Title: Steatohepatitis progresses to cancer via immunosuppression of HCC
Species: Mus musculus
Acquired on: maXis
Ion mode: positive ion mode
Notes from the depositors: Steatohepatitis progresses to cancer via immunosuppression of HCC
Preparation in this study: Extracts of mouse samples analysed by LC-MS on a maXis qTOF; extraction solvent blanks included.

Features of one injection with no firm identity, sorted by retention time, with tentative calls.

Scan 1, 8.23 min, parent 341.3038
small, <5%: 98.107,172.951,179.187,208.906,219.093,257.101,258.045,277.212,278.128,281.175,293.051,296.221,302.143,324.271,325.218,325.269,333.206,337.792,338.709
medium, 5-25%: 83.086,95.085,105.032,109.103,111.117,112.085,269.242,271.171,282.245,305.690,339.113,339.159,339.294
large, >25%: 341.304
Best ion formula, uncertain: C21H41O3+.

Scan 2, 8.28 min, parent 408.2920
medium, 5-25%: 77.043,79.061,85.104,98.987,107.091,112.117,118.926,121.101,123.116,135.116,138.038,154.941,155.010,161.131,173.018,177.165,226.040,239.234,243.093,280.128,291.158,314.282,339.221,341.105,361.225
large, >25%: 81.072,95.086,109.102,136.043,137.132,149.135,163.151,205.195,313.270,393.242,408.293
Best ion formula, uncertain: C24H42NO2S+.

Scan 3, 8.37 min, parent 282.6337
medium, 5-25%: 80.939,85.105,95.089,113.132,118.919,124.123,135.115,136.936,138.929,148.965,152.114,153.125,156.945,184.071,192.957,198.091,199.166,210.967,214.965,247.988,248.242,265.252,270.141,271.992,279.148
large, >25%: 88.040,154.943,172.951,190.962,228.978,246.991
No formula scored well. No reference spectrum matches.
